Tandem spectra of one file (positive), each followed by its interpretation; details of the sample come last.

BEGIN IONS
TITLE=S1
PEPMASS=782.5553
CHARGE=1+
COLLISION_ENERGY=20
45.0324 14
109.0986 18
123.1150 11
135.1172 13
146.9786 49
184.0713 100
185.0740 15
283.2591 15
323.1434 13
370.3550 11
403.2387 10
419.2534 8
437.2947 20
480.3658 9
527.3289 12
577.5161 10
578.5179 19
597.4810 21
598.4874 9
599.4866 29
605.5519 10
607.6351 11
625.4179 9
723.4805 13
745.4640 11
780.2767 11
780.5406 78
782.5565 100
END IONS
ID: Ion formula probably C44H81NO8P+. This scan alone may not settle the call. Eluted at 1113 s.

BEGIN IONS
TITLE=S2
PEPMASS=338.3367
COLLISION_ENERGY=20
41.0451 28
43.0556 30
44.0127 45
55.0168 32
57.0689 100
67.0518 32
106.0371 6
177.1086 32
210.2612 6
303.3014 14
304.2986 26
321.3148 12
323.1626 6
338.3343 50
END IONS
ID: Likely formula C22H43NO ([M+H]+, ion C22H44NO+). This scan alone may not settle the call. Eluted at 1113 s.
Fragment ions: m/z 321.3148 C22H41O+; m/z 304.2986 C21H38N+; m/z 303.3014 C22H39+; m/z 57.0689 C4H9+; m/z 55.0168 C3H3O+; m/z 44.0127 CH2NO+; m/z 43.0556 C3H7+

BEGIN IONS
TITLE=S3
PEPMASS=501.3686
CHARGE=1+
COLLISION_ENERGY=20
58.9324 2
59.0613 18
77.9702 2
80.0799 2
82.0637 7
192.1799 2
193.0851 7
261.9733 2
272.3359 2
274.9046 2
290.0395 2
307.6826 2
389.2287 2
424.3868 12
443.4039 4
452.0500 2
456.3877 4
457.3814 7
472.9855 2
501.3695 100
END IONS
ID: Ion formula probably C26H54NaO7+. Another ion of the same compound would help confirm this. Eluted at 1113 s.

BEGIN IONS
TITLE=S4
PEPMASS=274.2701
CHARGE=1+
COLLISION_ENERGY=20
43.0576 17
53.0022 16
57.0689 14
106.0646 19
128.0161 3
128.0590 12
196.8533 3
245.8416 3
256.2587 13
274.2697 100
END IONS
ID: Composition C16H36NO2+; not identified further. This scan alone may not settle the call. Eluted at 1113 s.

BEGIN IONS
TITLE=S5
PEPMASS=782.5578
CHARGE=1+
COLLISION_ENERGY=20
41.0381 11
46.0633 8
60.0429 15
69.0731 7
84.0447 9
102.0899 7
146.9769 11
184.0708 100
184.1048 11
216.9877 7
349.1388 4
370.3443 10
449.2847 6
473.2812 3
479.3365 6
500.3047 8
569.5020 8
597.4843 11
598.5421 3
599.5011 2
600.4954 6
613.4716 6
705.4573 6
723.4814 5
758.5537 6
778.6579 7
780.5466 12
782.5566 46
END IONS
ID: Tentatively the lipid PC 36:4 (C44H80NO8P, [M+H]+). Eluted at 1114 s.
Fragment ions: m/z 782.5566 C44H81NO8P+ precursor; m/z 600.4954 C38H66NO4+; m/z 370.3443 C26H44N+; m/z 216.9877 C7H6O6P+; m/z 184.0708 C5H15NO4P+; m/z 102.0899 C5H12NO+; m/z 84.0447 C4H6NO+; m/z 60.0429 C2H6NO+; m/z 46.0633 C2H8N+; m/z 41.0381 C3H5+

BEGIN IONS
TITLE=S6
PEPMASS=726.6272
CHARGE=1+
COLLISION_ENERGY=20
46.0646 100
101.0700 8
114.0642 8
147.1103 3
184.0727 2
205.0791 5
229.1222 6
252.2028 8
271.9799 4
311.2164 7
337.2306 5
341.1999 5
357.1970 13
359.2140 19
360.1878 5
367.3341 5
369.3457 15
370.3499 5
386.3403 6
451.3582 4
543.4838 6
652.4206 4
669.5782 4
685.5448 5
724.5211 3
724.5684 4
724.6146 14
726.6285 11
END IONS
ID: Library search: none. Formula: undetermined. Small ions: 101.0700 C4H9N2O+, 46.0646 C2H8N+. Eluted at 1114 s.

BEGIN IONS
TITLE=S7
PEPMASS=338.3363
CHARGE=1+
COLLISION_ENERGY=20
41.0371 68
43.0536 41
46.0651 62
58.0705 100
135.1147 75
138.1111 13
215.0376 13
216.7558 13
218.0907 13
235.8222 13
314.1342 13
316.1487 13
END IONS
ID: Ion formula probably C22H44NO+. This scan alone may not settle the call. Eluted at 1114 s.
Fragment ions: m/z 135.1147 C10H15+; m/z 46.0651 C2H8N+; m/z 43.0536 C3H7+; m/z 41.0371 C3H5+

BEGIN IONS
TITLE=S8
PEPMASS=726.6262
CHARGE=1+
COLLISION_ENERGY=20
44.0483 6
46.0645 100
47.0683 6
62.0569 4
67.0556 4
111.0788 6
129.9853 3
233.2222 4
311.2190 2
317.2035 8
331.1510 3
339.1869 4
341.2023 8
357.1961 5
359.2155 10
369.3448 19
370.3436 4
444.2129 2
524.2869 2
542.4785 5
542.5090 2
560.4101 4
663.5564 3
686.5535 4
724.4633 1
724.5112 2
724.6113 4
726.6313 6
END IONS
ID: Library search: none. Formula: undetermined. Small ions: 46.0645 C2H8N+, 44.0483 C2H6N+. Eluted at 1114 s.

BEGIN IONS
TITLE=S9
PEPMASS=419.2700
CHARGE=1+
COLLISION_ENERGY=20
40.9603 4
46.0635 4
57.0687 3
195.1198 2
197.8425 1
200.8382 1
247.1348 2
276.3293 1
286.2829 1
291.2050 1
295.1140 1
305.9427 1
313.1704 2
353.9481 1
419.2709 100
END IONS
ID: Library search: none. Formula: undetermined. Small ions: 57.0687 C4H9+, 46.0635 C2H8N+. Eluted at 1114 s.

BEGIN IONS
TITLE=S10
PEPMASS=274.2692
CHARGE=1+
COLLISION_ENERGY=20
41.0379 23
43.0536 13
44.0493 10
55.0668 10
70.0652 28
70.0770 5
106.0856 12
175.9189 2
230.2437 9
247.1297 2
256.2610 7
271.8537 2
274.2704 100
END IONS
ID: Composition C16H36NO2+; not identified further. This scan alone may not settle the call. Eluted at 1115 s.
Fragment ions: m/z 274.2704 C16H36NO2+ precursor; m/z 256.2610 C16H34NO+; m/z 43.0536 C3H7+; m/z 41.0379 C3H5+

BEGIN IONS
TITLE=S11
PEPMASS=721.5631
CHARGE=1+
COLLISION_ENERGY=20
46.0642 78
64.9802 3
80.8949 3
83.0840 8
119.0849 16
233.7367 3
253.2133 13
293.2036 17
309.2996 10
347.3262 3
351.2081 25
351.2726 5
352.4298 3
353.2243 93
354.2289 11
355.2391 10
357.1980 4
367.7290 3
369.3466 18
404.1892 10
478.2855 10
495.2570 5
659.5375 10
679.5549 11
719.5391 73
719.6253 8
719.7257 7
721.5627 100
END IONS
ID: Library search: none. Formula: undetermined. Precursor loses C2H2O to 679.5549. Small ions: 83.0840 C6H11+, 46.0642 C2H8N+. Eluted at 1115 s.

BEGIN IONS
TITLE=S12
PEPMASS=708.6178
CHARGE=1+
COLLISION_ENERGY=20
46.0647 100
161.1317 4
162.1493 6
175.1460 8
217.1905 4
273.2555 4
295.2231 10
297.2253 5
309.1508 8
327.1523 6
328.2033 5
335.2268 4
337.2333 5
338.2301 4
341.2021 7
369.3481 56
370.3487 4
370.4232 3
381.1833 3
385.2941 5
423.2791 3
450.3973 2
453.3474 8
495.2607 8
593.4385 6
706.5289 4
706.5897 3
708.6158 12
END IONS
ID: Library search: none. Formula: undetermined. Small ions: 162.1493 C8H20NO2+, 46.0647 C2H8N+. Eluted at 1115 s.

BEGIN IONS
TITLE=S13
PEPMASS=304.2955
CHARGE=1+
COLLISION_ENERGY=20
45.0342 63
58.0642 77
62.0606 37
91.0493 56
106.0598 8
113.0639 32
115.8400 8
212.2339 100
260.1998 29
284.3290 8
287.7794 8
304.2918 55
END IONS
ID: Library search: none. Formula: undetermined. Small ions: 62.0606 C2H8NO+, 58.0642 C3H8N+, 45.0342 C2H5O+. Eluted at 1115 s.

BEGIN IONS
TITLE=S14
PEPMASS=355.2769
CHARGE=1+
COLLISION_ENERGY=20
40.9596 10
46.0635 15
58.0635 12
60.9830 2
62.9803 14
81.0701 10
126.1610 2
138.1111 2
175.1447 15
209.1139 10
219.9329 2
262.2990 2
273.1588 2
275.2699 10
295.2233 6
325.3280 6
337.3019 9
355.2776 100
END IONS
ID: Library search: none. Formula: undetermined. Small ions: 81.0701 C6H9+, 58.0635 C3H8N+, 46.0635 C2H8N+. Eluted at 1115 s.

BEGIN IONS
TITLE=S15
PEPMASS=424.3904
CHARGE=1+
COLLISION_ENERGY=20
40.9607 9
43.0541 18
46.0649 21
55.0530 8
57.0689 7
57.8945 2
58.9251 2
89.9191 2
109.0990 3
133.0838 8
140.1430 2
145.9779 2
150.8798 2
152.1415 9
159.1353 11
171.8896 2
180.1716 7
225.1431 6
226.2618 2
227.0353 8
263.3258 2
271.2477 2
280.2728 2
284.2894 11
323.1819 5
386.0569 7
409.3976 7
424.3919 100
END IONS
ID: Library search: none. Formula: undetermined. Small ions: 140.1430 C9H18N+, 57.0689 C4H9+, 55.0530 C4H7+, 46.0649 C2H8N+, 43.0541 C3H7+. Eluted at 1115 s.

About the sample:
Source: Homo sapiens
MS platform: Bruker TIMS tof MS
Study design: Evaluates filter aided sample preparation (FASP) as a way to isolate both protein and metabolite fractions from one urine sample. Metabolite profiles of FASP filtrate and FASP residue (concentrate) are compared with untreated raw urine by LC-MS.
This injection: extract: untreated raw urine; material: urine; sample source: Urine; chromatography: Reversed phase; Bruker Intensity Solo 1.8 C18-2 (2.1 × 100 mm 1.8 μm 90 Å); factor: Metabolite peak Area
Project: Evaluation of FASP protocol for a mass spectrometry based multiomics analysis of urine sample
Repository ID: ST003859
